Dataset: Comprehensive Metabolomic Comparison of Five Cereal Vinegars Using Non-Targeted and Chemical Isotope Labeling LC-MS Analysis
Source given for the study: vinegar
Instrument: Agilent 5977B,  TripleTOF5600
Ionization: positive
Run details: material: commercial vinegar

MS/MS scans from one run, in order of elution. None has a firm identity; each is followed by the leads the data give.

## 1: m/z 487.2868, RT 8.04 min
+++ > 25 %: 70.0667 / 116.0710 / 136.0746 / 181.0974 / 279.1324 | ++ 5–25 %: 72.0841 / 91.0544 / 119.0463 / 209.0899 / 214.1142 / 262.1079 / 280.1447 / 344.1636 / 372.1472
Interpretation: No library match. Formula: undetermined. Low-mass fragments fit 116.0710 C5H10NO2+, 91.0544 C7H7+.

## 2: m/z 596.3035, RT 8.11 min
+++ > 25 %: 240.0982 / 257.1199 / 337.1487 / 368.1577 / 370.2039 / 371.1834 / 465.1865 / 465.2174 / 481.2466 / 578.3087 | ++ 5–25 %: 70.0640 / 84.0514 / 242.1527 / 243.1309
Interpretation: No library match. Formula: undetermined.

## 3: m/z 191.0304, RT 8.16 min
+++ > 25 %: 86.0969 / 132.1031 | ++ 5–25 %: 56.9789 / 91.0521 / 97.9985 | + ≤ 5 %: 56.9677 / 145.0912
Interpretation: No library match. Formula: undetermined.

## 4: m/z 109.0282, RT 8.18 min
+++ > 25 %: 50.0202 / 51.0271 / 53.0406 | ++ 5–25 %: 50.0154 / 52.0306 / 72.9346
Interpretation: Ion C6H5O2+, likely [M+H]+ of C6H4O2; structure open. Much of the strong signal is not assigned to this ion.

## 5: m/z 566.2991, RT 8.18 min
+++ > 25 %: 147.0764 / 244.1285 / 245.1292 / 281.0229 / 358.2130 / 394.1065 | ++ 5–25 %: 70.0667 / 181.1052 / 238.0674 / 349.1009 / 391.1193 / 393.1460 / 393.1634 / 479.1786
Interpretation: Ion formula probably C26H41N6O8+. What was isolated is the M+1 isotope of that ion.

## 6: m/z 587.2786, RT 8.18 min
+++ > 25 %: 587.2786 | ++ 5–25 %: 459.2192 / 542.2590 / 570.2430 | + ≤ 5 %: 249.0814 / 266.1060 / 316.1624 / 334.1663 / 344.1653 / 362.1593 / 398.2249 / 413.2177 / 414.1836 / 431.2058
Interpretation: Ion C26H40N6NaO8+, likely [M+Na]+ of C26H40N6O8; structure open. This ion alone may not settle the call.
Annotated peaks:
587.2786 = C26H40N6NaO8+ (precursor)
542.2590 = C25H37N5NaO7+
344.1653 = C23H22NO2+
249.0814 = C5H14N4NaO6+

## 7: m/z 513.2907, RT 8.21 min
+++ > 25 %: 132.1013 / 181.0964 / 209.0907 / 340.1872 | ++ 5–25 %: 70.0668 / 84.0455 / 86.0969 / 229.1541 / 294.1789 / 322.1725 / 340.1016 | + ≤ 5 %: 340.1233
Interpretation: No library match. Formula: undetermined. Low-mass fragments fit 86.0969 C5H12N+, 84.0455 C4H6NO+. Often a marker: 86.0969 (leucine or isoleucine immonium); isomers are possible.

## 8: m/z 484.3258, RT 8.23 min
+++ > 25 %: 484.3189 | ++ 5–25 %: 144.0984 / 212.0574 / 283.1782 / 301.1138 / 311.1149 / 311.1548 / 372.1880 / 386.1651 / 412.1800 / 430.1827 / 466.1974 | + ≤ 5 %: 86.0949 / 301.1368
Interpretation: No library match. Formula: undetermined.

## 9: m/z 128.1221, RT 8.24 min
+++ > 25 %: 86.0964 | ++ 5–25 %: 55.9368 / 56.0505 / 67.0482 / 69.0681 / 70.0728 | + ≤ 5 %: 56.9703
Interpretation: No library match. Formula: undetermined.

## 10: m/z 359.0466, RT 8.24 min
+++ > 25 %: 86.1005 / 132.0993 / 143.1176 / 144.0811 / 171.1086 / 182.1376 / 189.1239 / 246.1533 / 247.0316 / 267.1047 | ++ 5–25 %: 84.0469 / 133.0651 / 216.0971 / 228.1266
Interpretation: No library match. Formula: undetermined. Low-mass fragments fit 144.0811 C10H10N+.

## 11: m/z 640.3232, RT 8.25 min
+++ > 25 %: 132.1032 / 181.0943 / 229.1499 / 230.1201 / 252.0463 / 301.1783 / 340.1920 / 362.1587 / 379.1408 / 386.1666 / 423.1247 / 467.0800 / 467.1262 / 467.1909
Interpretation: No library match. Formula: undetermined. Low-mass fragments fit 132.1032 C6H14NO2+.

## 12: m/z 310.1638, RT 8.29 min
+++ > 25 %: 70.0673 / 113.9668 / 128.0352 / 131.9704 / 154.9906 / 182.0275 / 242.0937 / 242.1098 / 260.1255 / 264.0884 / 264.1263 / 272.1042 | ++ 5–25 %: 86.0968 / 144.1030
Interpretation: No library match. Formula: undetermined. Low-mass fragments fit 144.1030 C7H14NO2+, 128.0352 C5H6NO3+, 86.0968 C5H12N+. Often a marker: 86.0968 (leucine or isoleucine immonium); isomers are possible.

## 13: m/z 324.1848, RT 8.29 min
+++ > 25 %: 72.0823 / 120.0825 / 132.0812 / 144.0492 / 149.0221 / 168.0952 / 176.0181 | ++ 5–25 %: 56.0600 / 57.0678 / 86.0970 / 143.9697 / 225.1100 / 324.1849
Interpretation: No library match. Formula: undetermined. Low-mass fragments fit 132.0812 C9H10N+, 86.0970 C5H12N+. Often a marker: 86.0970 (leucine or isoleucine immonium); isomers are possible.

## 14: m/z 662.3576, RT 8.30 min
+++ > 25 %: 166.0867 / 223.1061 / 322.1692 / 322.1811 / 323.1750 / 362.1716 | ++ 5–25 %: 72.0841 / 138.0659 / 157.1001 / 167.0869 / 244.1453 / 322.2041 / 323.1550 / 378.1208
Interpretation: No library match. Formula: undetermined. Low-mass fragments fit 167.0869 C13H11+, 138.0659 C6H8N3O+.

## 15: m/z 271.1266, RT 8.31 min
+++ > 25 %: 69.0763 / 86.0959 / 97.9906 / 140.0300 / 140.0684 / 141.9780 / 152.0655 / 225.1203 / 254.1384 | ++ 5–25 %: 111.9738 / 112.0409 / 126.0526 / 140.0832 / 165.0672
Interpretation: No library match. Formula: undetermined. Low-mass fragments fit 86.0959 C5H12N+. Often a marker: 86.0959 (leucine or isoleucine immonium); isomers are possible.

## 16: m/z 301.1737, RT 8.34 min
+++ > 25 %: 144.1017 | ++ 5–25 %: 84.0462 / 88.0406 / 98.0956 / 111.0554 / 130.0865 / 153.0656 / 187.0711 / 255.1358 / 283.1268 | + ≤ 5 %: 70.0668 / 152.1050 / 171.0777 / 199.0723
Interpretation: Ion formula probably C14H25N2O5+.
Annotated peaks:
255.1358 = C12H19N2O4+
199.0723 = C8H11N2O4+
187.0711 = C7H11N2O4+
171.0777 = C7H11N2O3+
153.0656 = C7H9N2O2+
144.1017 = C7H14NO2+
130.0865 = C6H12NO2+
111.0554 = C5H7N2O+
98.0956 = C6H12N+

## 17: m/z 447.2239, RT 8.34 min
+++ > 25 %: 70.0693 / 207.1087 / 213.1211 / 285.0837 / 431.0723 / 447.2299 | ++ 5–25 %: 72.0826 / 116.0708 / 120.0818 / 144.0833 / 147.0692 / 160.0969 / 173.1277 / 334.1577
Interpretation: Ion formula probably C22H31N4O6+.
Annotated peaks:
447.2299 = C22H31N4O6+ (precursor)
334.1577 = C20H20N3O2+
285.0837 = C10H13N4O6+
213.1211 = C5H17N4O5+
207.1087 = C6H15N4O4+
173.1277 = C8H17N2O2+
160.0969 = C7H14NO3+
120.0818 = C8H10N+
116.0708 = C5H10NO2+

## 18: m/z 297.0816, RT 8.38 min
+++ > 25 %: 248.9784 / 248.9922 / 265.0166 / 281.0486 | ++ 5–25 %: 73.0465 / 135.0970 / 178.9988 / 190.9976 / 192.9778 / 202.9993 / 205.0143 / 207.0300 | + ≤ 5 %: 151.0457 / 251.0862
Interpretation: Reads as siloxane background ion.

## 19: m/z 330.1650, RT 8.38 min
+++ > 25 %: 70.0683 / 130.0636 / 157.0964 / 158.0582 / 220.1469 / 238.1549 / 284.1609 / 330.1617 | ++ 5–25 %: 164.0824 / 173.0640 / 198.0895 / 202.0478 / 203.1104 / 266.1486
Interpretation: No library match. Formula: undetermined. Mass differences fit CH2O2 to 284.1609, CH2O2 + H2O to 266.1486.

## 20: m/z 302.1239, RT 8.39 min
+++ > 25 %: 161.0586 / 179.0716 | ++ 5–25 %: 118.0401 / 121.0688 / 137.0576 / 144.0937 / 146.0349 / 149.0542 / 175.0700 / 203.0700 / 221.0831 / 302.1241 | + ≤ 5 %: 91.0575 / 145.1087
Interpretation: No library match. Formula: undetermined.

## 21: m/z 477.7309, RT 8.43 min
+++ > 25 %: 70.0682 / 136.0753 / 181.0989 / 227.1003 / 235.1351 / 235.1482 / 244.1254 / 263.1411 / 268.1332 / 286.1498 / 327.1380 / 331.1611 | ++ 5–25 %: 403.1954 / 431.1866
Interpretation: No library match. Formula: undetermined.

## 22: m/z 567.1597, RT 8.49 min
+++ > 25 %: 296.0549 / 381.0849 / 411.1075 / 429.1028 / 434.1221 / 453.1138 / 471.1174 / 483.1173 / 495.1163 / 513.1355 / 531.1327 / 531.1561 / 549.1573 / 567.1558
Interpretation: Ion formula probably C26H29O14+. What was isolated is the M+2 isotope of that ion.

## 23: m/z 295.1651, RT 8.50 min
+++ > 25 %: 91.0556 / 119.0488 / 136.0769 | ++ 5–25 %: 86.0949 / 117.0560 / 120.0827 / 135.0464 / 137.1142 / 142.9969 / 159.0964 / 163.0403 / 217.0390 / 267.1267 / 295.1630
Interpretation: Ion formula probably C15H23N2O4+. This spectrum alone may not be enough to confirm it.
Possible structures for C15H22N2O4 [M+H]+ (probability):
CC(=O)NCCCCNC(=O)CCc1ccc(O)c(O)c1 (in silico) (0.12)
other (0.88)
Annotated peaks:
295.1630 = C15H23N2O4+ (precursor)
163.0403 = C9H7O3+
136.0769 = C8H10NO+
119.0488 = C8H7O+

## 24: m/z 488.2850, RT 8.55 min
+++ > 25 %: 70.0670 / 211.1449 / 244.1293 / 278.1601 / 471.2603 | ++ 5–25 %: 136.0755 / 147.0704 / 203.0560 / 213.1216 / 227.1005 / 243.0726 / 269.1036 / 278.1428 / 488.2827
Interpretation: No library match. Formula: undetermined. Mass differences fit NH3 to 471.2603.

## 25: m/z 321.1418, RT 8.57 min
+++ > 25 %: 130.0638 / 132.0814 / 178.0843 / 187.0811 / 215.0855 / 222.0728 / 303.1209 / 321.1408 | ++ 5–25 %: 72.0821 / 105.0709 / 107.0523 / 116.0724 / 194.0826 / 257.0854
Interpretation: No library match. Formula: undetermined. Low-mass fragments fit 132.0814 C9H10N+, 105.0709 C8H9+.

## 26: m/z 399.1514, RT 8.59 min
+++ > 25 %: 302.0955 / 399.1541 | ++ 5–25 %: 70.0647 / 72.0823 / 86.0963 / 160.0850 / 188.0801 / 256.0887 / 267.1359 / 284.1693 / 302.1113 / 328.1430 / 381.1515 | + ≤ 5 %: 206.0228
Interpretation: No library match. Formula: undetermined. Low-mass fragments fit 86.0963 C5H12N+, 70.0647 C4H8N+. Often a marker: 86.0963 (leucine or isoleucine immonium), 70.0647 (proline immonium); isomers are possible.

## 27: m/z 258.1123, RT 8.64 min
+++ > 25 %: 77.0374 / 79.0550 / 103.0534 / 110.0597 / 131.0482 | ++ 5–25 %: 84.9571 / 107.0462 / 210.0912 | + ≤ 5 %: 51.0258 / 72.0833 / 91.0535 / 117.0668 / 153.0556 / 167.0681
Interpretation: Ion C15H16NO3+, likely [M+H]+ of C15H15NO3; structure open.
Annotated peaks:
210.0912 = C14H12NO+
153.0556 = C8H9O3+
110.0597 = C6H8NO+
103.0534 = C8H7+
79.0550 = C6H7+

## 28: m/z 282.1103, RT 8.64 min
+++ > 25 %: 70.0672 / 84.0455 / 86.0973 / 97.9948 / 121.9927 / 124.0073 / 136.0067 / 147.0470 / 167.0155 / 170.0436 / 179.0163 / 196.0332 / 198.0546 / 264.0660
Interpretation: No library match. Formula: undetermined. Low-mass fragments fit 86.0973 C5H12N+, 84.0455 C4H6NO+. Often a marker: 86.0973 (leucine or isoleucine immonium), 84.0455 (glutamate or glutamine fragment); isomers are possible.

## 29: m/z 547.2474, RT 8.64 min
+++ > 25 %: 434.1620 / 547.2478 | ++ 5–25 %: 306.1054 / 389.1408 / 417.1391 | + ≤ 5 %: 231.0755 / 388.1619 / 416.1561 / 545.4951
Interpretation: Composition C23H36N6NaO8+; not identified further. This ion alone may not settle the call.
